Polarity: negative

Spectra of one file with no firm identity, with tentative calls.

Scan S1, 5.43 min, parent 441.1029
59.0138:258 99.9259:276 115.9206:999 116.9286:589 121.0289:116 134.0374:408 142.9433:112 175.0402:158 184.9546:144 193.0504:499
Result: Tentative composition C19H21O12-. Some main peaks are unassigned, so the spectrum may be mixed.

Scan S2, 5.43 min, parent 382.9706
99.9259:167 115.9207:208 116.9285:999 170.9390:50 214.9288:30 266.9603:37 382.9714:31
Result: Reads as inorganic or metal-containing ion. Estimated probability 0.80.

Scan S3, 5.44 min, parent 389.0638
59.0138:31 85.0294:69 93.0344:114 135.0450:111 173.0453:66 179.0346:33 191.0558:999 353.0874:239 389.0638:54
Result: [M+Cl]- of C16H18O9; best candidate, uncertain: Chlorogenic Acid, O=C(C=Cc1ccc(O)c(O)c1)OC1CC(O)(C(=O)O)CC(O)C1O. Likely class: Organooxygen compounds. Estimated probability 0.55.
Fragment ions: 389.0638 = C16H18ClO9- (precursor); 353.0874 = C16H17O9- (loss of HCl); 191.0558 = C7H11O6- (loss of C9H7ClO3); 173.0453 = C7H9O5-; 135.0450 = C8H7O2-; 93.0344 = C6H5O-; 85.0294 = C4H5O2-
Possible structures for C16H18O9 [M+Cl]- (probability): 0.55 Chlorogenic Acid, O=C(C=Cc1ccc(O)c(O)c1)OC1CC(O)(C(=O)O)CC(O)C1O; 0.14 Cryptochlorogenic acid, O=C(C=Cc1ccc(O)c(O)c1)OC1C(O)CC(O)(C(=O)O)CC1O; 0.08 1-Caffeoylquinic acid, O=C(C=Cc1ccc(O)c(O)c1)OC1(C(=O)O)CC(O)C(O)C(O)C1; 0.07 O=C(C=Cc1ccc(O)c(O)c1)OC(=O)C1(O)CC(O)C(O)C(O)C1; 0.16 not listed

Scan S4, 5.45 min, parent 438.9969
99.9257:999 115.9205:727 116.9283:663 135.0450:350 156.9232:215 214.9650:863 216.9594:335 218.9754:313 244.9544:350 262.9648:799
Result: Reads as inorganic or metal-containing ion. Estimated probability 0.65.

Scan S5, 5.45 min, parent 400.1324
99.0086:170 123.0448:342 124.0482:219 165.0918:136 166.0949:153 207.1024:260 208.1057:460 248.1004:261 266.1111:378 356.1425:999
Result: Composition C18H23O10-; not identified further. What was isolated is the M+1 isotope of that ion.

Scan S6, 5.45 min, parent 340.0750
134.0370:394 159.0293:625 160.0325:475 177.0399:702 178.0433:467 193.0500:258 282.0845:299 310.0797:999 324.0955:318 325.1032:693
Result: Composition C15H15O9-; not identified further. What was isolated is the M+1 isotope of that ion.

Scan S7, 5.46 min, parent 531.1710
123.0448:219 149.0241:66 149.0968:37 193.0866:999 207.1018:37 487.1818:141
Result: Tentative composition C23H31O14-. Estimated probability 0.81.
Fragment ions: 487.1818 = C22H31O12- (loss of CO2); 193.0866 = C11H13O3-; 149.0241 = C8H5O3-; 123.0448 = C7H7O2-

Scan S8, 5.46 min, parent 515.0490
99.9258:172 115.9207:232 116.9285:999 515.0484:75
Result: Reads as inorganic or metal-containing ion. Estimated probability 0.65.

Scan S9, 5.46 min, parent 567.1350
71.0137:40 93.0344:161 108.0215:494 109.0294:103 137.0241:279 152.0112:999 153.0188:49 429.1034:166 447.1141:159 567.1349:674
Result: Tentatively O=C(OCC1(O)COC(OC2C(Oc3ccc(O)c(C(=O)O)c3)OC(CO)C(O)C2O)C1O)c1ccc(O)cc1 or a related isomer (C25H28O15, [M-H]-). Estimated probability 0.53.
Fragment ions: 567.1349 = C25H27O15- (precursor); 447.1141 = C18H23O13- (loss of C7H4O2); 429.1034 = C18H21O12- (loss of C7H6O3); 153.0188 = C7H5O4-; 152.0112 = C7H4O4-•; 137.0241 = C7H5O3-; 109.0294 = C6H5O2-; 108.0215 = C6H4O2-•; 93.0344 = C6H5O-; 71.0137 = C3H3O2-
Possible structures for C25H28O15 [M-H]- (probability): 0.53 O=C(OCC1(O)COC(OC2C(Oc3ccc(O)c(C(=O)O)c3)OC(CO)C(O)C2O)C1O)c1ccc(O)cc1; 0.47 not listed

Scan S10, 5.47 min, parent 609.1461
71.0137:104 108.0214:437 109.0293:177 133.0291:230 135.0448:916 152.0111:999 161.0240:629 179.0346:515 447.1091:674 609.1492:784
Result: By mass alone: 109.0293 C6H5O2-, 71.0137 C3H3O2-.

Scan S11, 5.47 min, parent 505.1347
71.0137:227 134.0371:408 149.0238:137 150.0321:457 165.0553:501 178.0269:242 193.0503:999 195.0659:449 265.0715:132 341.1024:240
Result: [M-H]- of C24H26O12; best candidate, uncertain: Feruloylmalate(4-O-8)Coniferyl alcohol-2, COc1cc(C(O)C(CO)Oc2ccc(C=CC(=O)OC(CC(=O)O)C(=O)O)cc2OC)ccc1O. Estimated probability 0.62.
Fragment ions: 341.1024 = C19H17O6- (loss of C5H8O6); 265.0715 = C13H13O6-; 195.0659 = C10H11O4-; 193.0503 = C10H9O4-; 178.0269 = C9H6O4-•; 165.0553 = C9H9O3-; 150.0321 = C8H6O3-•; 149.0238 = C8H5O3-; 134.0371 = C8H6O2-•; 71.0137 = C3H3O2-
Possible structures for C24H26O12 [M-H]- (probability): 0.62 Feruloylmalate(4-O-8)Coniferyl alcohol-2, COc1cc(C(O)C(CO)Oc2ccc(C=CC(=O)OC(CC(=O)O)C(=O)O)cc2OC)ccc1O; 0.38 not listed

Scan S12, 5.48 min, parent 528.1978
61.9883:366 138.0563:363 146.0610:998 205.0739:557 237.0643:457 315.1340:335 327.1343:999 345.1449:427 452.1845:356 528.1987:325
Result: Tentative formulas, best first: C26H30N3O9- 0.73. Assuming C26H30N3O9-: peaks explained: 345.1449 C18H21N2O5-, 327.1343 C18H19N2O4-, 315.1340 C17H19N2O4-, 146.0610 C9H8NO-, 138.0563 C7H8NO2-.

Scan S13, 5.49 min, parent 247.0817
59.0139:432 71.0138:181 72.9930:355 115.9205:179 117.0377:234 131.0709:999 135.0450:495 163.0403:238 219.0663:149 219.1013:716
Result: Tentative composition C10H15O7-. Estimated probability 0.79.
Fragment ions: 163.0403 = C9H7O3- (loss of CH8O4); 135.0450 = C8H7O2- (loss of C2H8O5); 131.0709 = C6H11O3- (loss of C4H4O4); 72.9930 = C2HO3- (loss of C8H14O4); 71.0138 = C3H3O2- (loss of C7H12O5); 59.0139 = C2H3O2- (loss of C8H12O5)

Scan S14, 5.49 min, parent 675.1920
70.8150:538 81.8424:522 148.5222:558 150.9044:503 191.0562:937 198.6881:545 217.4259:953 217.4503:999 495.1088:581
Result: Composition C32H35O16-; not identified further. Another ion of the same compound would help confirm this. Some main peaks are unassigned, so the spectrum may be mixed.

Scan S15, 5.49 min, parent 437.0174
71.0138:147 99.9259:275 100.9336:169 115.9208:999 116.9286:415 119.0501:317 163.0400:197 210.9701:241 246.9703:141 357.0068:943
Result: By mass alone: 71.0138 C3H3O2-.
